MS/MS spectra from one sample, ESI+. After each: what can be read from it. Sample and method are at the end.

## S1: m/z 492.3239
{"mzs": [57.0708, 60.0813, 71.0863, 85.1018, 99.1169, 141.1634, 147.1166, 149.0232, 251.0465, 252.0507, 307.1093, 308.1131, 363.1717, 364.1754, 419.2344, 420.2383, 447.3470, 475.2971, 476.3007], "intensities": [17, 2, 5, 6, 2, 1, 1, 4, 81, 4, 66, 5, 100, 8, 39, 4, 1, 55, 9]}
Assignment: Fragments: 85.1018 C6H13+, 57.0708 C4H9+. Ion formula C28H47NO4P+; adduct and structure open. Elutes at 9.9 min.

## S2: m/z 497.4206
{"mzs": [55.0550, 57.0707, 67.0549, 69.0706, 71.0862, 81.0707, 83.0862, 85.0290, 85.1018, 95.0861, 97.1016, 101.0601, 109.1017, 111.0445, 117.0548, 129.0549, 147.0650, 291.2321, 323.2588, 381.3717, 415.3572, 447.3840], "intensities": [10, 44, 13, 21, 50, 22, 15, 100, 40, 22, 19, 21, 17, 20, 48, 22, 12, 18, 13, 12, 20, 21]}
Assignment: Candidate ion formulas, none certain: C30H57O5+ 0.81. The first would be C30H56O5 as [M+H]+. Assuming C30H57O5+: fragments: 117.0548 C5H9O3+, 85.0290 C4H5O2+, 71.0862 C5H11+. Elutes at 9.9 min.

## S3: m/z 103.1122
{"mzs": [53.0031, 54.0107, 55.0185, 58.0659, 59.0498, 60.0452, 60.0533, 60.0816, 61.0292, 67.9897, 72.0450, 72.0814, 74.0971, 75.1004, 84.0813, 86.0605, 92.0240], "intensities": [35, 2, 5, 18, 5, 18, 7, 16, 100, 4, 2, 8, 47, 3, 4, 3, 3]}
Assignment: Fragments with one fitting formula: 74.0971 C4H12N+, 72.0814 C4H10N+. Elutes at 9.9 min.

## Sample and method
Source: Homo sapiens
Instrument: Q-Exactive MS
Study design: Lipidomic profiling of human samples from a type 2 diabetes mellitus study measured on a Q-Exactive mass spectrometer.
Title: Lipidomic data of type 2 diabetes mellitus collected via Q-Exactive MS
